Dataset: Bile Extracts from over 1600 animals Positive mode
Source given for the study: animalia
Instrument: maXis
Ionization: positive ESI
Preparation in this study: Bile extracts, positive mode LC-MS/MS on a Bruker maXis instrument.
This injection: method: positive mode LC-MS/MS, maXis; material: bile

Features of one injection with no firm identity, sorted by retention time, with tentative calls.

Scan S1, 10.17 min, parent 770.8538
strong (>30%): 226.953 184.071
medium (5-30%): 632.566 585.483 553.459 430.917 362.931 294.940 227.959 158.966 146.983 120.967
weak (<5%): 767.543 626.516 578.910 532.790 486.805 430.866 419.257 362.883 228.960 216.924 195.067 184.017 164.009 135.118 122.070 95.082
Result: Likely salt cluster ion: C11H7O18F6Na10+. This scan alone may not settle the call.

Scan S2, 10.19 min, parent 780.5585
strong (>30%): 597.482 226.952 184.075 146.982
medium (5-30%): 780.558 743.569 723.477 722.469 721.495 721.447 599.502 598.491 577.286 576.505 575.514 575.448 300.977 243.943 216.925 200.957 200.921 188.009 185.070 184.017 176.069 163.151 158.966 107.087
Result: Likely formula C44H78NO8P ([M+H]+, ion C44H79NO8P+). Likely class: Glycerophospholipids.
Peak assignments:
107.087 = C8H11+
176.069 = C10H10NO2+
184.017 = C7H7NO3P+
188.009 = C6H7NO4P+
576.505 = C33H71NO4P+
599.502 = C39H67O4+
722.469 = C40H69NO8P+ (loss of C4H10)
780.558 = precursor

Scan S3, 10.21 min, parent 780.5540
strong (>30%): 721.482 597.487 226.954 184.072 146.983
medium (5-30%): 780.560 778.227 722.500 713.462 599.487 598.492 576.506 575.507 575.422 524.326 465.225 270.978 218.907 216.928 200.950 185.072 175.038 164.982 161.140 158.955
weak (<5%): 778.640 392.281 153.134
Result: Ion formula probably C42H80NNaO8P+. Likely class: Glycerophospholipids.
Peak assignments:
721.482 = C39H71NaO8P+ (loss of C3H9N)
780.560 = precursor

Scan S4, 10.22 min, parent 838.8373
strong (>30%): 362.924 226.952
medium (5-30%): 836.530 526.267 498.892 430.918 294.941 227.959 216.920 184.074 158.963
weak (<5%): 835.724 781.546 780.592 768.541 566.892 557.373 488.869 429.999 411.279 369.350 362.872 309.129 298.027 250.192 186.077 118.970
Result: Likely salt cluster ion: C12H8O20F6Na11+.

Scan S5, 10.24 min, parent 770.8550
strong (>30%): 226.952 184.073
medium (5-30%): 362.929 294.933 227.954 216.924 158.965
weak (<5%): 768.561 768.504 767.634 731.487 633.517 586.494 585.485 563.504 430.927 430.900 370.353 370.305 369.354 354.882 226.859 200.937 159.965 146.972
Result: Likely salt cluster ion: C11H7O18F6Na10+.

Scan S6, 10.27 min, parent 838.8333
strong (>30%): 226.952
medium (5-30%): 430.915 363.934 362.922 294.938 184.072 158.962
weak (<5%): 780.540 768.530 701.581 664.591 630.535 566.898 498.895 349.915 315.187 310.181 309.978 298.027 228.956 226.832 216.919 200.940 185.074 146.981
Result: Likely salt cluster ion: C9H8O17F12P2Na7+.

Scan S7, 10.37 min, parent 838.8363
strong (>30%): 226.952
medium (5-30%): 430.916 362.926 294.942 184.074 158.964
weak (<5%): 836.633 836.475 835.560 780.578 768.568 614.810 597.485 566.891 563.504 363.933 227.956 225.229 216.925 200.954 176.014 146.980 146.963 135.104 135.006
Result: Likely salt cluster ion: C12H8O20F6Na11+.

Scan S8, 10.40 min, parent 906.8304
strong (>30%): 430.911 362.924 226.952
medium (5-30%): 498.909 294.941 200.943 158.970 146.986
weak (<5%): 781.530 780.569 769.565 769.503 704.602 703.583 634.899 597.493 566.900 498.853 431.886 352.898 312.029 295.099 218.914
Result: Likely salt cluster ion: C13H13O26Na14+.

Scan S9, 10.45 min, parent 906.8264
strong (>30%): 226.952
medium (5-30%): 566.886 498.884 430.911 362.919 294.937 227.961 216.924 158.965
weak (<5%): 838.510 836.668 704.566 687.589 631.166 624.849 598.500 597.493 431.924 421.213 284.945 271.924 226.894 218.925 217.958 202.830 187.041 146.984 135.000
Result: Likely salt cluster ion: C13H13O26Na14+. This scan alone may not settle the call.

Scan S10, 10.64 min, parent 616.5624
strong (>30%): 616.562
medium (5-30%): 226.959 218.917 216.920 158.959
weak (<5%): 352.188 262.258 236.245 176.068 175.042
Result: Ion formula probably C40H74NO3+. This scan alone may not settle the call.

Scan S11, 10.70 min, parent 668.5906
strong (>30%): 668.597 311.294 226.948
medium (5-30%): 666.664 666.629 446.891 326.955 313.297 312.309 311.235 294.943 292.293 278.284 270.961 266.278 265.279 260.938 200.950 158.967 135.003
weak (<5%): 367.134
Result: Ion formula probably C42H79NNaO3+. This ion alone may not settle the call.

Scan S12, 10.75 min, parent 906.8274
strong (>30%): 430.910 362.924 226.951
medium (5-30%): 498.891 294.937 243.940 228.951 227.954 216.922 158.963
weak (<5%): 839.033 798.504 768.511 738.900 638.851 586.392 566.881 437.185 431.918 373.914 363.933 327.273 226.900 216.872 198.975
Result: Likely salt cluster ion: C13H13O26Na14+.

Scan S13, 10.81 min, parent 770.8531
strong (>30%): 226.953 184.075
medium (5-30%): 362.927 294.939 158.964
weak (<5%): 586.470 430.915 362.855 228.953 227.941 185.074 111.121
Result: Likely salt cluster ion: C11H7O18F6Na10+.

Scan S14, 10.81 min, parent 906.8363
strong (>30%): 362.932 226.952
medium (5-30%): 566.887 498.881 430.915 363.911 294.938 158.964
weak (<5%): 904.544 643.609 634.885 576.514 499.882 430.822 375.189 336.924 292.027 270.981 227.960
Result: Likely salt cluster ion: C13H9O22F6Na12+. This scan alone may not settle the call.

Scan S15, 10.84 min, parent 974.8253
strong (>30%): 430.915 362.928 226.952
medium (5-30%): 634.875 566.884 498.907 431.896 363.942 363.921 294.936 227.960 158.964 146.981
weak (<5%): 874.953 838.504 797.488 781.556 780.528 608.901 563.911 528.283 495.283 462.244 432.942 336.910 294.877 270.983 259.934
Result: Likely salt cluster ion: C14H14O28Na15+.
